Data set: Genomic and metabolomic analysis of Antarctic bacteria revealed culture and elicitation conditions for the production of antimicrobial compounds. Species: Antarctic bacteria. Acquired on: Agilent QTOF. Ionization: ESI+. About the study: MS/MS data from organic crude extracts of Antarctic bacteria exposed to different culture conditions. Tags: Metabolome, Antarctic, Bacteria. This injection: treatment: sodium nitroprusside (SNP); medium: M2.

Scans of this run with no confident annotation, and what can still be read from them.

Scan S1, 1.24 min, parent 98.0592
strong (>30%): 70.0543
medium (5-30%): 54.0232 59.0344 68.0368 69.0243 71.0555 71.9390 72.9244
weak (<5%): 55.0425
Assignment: Ion formula probably C5H8NO+. A better scan would help confirm this. Much of the strong signal is not assigned to this ion.

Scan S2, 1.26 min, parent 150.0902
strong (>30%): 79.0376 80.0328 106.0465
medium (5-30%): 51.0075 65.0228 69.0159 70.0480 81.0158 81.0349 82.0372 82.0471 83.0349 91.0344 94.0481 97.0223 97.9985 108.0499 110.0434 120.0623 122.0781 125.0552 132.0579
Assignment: Ion formula probably C9H12NO+. A better scan would help confirm this. Much of the strong signal is not assigned to this ion.

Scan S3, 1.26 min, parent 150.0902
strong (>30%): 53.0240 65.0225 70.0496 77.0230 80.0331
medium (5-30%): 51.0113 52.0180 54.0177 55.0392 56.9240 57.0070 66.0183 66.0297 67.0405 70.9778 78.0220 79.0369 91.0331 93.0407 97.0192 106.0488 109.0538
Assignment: Ion formula probably C9H12NO+. A better scan would help confirm this. Much of the strong signal is not assigned to this ion.

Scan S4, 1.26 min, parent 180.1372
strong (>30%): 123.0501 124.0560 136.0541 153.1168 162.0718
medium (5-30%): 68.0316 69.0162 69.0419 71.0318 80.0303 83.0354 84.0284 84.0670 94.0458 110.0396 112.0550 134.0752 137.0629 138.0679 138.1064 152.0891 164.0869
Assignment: Ion formula probably C11H18NO+. A better scan would help confirm this. Much of the strong signal is not assigned to this ion.

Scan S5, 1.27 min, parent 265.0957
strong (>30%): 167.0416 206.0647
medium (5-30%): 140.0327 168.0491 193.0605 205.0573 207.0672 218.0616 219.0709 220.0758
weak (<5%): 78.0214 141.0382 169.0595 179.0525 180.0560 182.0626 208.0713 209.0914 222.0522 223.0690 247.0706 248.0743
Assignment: Ion formula C16H13N2O2+; adduct and structure open. A better scan would help confirm this. Much of the strong signal is not assigned to this ion.

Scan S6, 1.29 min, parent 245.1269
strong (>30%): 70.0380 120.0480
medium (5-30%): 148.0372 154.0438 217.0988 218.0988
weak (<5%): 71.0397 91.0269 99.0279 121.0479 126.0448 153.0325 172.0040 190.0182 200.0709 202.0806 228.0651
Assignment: Ion formula probably C14H17N2O2+. A better scan would help confirm this.

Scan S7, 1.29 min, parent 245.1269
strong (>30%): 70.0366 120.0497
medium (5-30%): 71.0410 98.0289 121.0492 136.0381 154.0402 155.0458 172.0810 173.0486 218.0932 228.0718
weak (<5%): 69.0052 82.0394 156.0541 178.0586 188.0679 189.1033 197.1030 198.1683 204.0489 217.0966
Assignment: Ion formula probably C14H17N2O2+. A better scan would help confirm this. Much of the strong signal is not assigned to this ion.

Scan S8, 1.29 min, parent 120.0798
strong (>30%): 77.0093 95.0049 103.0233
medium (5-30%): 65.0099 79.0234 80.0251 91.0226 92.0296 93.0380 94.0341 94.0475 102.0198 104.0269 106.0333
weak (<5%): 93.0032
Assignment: Ion formula probably C8H10N+. A better scan would help confirm this.

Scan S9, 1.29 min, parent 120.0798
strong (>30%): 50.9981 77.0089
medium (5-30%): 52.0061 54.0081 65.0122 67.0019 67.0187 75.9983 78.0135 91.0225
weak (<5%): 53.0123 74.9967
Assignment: Ion formula probably C8H10N+. A better scan would help confirm this. Much of the strong signal is not assigned to this ion.

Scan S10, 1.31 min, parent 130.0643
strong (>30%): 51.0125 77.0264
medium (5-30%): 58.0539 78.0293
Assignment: Ion C9H8N+, likely [M+H]+ of C9H7N; structure open. A better scan would help confirm this.
Possible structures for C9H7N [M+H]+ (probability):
- Quinoline, c1ccc2ncccc2c1, p=0.28
- Isoquinoline, c1ccc2cnccc2c1, p=0.05
- other, p=0.67

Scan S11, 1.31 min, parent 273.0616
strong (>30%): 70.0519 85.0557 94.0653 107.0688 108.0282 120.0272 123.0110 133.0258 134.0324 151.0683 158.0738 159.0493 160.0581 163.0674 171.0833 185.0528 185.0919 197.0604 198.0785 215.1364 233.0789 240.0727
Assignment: By mass alone: 107.0688 C4H11O3+, 94.0653 C6H8N+. Formula: undetermined. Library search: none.

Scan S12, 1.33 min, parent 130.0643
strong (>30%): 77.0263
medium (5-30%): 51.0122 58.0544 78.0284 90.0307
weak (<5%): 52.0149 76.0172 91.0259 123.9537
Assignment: Ion formula probably C9H8N+.
Possible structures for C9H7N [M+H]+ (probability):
- Quinoline, c1ccc2ncccc2c1, p=0.22
- other, p=0.78

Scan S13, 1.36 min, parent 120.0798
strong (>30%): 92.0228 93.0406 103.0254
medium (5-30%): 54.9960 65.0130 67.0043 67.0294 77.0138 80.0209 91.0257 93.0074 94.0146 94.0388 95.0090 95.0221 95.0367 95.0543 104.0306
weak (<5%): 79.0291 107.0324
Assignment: Ion formula probably C8H10N+. A better scan would help confirm this.

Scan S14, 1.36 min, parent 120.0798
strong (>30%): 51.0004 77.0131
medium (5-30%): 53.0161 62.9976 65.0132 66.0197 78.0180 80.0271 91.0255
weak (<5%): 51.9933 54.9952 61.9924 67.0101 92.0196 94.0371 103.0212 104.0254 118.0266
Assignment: Ion formula probably C8H10N+. A better scan would help confirm this. Much of the strong signal is not assigned to this ion.

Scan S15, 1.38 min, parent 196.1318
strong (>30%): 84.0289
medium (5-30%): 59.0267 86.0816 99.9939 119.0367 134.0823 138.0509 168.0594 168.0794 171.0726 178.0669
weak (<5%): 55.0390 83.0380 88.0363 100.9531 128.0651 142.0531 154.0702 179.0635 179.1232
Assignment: Ion formula C11H18NO2+; adduct and structure open. A better scan would help confirm this. Much of the strong signal is not assigned to this ion.
